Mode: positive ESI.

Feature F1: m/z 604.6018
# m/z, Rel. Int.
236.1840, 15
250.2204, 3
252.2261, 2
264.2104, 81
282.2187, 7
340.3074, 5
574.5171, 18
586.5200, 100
The ion is C40H78NO2+. This scan alone may not settle the call. Some main peaks are unassigned, so the spectrum may be mixed. It comes off at 1468 s.

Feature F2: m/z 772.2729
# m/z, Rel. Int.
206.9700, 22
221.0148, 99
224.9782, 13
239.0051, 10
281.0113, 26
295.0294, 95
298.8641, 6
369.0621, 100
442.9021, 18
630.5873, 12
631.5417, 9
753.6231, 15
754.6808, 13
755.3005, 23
Reads as siloxane background ion. This scan alone may not settle the call. It comes off at 1432 s.

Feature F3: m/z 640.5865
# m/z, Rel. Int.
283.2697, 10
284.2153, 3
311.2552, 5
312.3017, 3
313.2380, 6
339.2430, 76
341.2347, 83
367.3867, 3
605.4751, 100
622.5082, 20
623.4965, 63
Tentative composition C39H78NO5+. This scan alone may not settle the call. Some main peaks are unassigned, so the spectrum may be mixed. It comes off at 1455 s.

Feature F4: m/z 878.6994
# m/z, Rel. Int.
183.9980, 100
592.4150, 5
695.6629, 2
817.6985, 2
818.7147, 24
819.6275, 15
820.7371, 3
Tentative composition C52H97NO7P+. This scan alone may not settle the call. Some main peaks are unassigned, so the spectrum may be mixed. It comes off at 1444 s.

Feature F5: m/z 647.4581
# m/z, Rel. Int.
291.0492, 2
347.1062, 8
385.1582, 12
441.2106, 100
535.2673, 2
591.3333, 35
The ion is C42H64O3P+. This scan alone may not settle the call. Some main peaks are unassigned, so the spectrum may be mixed. It comes off at 1474 s.

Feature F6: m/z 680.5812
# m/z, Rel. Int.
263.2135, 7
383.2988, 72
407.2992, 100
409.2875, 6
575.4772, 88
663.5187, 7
Tentative composition C41H78NO6+. This scan alone may not settle the call. Some main peaks are unassigned, so the spectrum may be mixed. It comes off at 1438 s.

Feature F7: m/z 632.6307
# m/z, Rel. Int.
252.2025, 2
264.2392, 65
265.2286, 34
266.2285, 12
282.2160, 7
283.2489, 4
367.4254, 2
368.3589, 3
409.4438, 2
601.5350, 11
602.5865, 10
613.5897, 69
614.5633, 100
The ion is C42H82NO2+. This scan alone may not settle the call. Some main peaks are unassigned, so the spectrum may be mixed. It comes off at 1467 s.

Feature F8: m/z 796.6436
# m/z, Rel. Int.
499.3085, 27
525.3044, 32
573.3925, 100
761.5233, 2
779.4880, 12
Tentative composition C50H86NO6+. This scan alone may not settle the call. Some main peaks are unassigned, so the spectrum may be mixed. It comes off at 1486 s.

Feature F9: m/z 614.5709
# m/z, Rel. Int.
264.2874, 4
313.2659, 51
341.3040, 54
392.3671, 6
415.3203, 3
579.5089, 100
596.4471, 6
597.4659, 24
Tentative composition C37H76NO5+. This scan alone may not settle the call. Some main peaks are unassigned, so the spectrum may be mixed. It comes off at 1452 s.

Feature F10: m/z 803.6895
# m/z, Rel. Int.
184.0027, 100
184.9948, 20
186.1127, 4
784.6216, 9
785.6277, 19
Tentative composition C46H94N2O6P+. The selected precursor is its M+2 isotope peak. It comes off at 1436 s.

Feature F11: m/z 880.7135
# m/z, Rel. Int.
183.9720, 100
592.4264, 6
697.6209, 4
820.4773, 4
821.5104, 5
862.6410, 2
Tentative composition C52H99NO7P+. This scan alone may not settle the call. Some main peaks are unassigned, so the spectrum may be mixed. It comes off at 1462 s.

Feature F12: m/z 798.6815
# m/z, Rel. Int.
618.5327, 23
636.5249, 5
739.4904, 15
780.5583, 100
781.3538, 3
The ion is C47H92NO8+. This scan alone may not settle the call. It comes off at 1442 s.

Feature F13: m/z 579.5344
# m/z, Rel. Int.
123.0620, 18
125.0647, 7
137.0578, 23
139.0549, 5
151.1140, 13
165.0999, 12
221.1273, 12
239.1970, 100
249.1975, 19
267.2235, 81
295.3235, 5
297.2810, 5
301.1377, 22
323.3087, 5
The ion is C37H71O4+. This scan alone may not settle the call. Some main peaks are unassigned, so the spectrum may be mixed. It comes off at 1449 s.

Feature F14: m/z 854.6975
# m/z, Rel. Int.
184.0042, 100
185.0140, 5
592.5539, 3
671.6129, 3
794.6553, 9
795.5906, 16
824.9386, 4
Tentative composition C50H97NO7P+. This scan alone may not settle the call. It comes off at 1447 s.

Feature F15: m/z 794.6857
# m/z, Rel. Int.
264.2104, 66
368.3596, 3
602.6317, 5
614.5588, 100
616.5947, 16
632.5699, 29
The ion is C48H92NO7+. This scan alone may not settle the call. It comes off at 1466 s.

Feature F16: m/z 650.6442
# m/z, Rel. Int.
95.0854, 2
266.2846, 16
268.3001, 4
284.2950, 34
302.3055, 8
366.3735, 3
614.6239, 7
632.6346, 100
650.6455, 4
A weak lead: Cer 42:1;O2, C42H83NO3, [M+H]+. It comes off at 1483 s.
Peak formulas, by exact mass: 650.6455 precursor; 632.6346 C42H82NO2+; 614.6239 C42H80NO+; 302.3055 C18H40NO2+; 284.2950 C18H38NO+; 268.3001 C18H38N+; 266.2846 C18H36N+

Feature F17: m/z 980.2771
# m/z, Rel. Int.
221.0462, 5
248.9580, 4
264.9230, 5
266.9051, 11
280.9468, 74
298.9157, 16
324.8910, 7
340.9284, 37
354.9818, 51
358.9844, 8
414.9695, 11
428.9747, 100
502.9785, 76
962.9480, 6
The ion is C45H51NNaO22+. This scan alone may not settle the call. It comes off at 1476 s.

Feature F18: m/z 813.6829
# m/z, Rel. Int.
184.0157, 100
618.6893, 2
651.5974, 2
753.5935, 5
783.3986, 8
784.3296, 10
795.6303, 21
Tentative composition C47H94N2O6P+. It comes off at 1429 s.
Peak formulas, by exact mass: 184.0157 C7H7NO3P+

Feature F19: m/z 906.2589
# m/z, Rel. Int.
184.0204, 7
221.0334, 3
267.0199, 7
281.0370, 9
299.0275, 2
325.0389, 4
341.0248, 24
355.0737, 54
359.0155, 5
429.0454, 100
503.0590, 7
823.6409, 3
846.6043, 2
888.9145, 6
Reads as siloxane background ion. This scan alone may not settle the call. It comes off at 1445 s.

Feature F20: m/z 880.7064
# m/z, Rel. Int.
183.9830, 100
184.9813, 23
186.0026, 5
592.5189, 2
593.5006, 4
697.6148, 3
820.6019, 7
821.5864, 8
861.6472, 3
Tentative composition C52H97NO7P+. The selected precursor is its M+2 isotope peak. It comes off at 1437 s.

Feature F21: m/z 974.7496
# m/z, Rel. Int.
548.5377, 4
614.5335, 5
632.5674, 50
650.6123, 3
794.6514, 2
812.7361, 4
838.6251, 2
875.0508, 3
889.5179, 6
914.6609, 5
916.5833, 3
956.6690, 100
Tentative composition C54H104NO13+. This scan alone may not settle the call. Some main peaks are unassigned, so the spectrum may be mixed. It comes off at 1442 s.

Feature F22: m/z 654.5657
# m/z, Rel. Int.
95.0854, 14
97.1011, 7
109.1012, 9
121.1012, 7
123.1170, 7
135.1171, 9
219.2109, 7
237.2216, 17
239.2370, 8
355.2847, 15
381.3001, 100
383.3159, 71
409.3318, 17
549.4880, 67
Tentative composition C39H76NO6+. It comes off at 1427 s.
Peak formulas, by exact mass: 549.4880 C35H65O4+; 409.3318 C25H45O4+; 383.3159 C23H43O4+; 381.3001 C23H41O4+; 355.2847 C21H39O4+; 239.2370 C16H31O+; 237.2216 C16H29O+; 219.2109 C16H27+; 135.1171 C10H15+; 123.1170 C9H15+; 121.1012 C9H13+; 109.1012 C8H13+; 97.1011 C7H13+; 95.0854 C7H11+

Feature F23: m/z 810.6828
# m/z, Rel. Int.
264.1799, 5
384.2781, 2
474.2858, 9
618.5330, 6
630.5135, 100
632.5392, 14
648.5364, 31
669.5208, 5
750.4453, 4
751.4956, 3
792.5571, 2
The ion is C48H92NO8+. This scan alone may not settle the call. Some main peaks are unassigned, so the spectrum may be mixed. It comes off at 1453 s.

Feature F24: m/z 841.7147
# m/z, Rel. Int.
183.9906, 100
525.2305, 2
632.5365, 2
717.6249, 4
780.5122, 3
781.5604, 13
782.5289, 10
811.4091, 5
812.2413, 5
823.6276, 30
Tentative composition C49H98N2O6P+. This scan alone may not settle the call. It comes off at 1452 s.

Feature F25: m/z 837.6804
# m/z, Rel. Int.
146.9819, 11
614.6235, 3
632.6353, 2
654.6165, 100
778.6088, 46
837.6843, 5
Probably SM 42:1;O2, C47H95N2O6P, as [M+Na]+. It comes off at 1463 s.
Peak formulas, by exact mass: 837.6843 precursor; 778.6088 C44H86NNaO6P+; 654.6165 C42H81NNaO2+; 146.9819 C2H5NaO4P+

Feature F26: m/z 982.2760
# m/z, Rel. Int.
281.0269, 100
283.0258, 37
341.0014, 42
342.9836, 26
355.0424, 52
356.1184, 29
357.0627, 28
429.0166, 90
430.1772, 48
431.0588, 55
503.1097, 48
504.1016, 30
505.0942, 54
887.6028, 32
Reads as siloxane background ion. This scan alone may not settle the call. It comes off at 1477 s.

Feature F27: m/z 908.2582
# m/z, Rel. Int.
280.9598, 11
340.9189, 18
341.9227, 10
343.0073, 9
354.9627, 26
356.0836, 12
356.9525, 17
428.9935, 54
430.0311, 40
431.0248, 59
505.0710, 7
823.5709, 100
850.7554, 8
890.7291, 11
Reads as siloxane background ion. This scan alone may not settle the call. It comes off at 1448 s.

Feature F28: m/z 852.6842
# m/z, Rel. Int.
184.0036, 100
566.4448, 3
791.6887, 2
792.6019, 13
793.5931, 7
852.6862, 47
Probably PC O-42:4, C50H94NO7P, as [M+H]+. This scan alone may not settle the call. It comes off at 1440 s.
Peak formulas, by exact mass: 852.6862 precursor; 792.6019 C47H85O7P+•

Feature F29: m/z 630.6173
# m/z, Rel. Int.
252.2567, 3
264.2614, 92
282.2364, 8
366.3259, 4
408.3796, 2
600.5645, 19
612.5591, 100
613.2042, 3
Tentative composition C42H80NO2+. Some main peaks are unassigned, so the spectrum may be mixed. It comes off at 1464 s.

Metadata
Organism: Homo sapiens
Instrument: LTQ Velos ETD
Material: blood plasma
Clinical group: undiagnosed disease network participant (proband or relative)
Method: LC-MS/MS lipidomics positive mode
Dataset: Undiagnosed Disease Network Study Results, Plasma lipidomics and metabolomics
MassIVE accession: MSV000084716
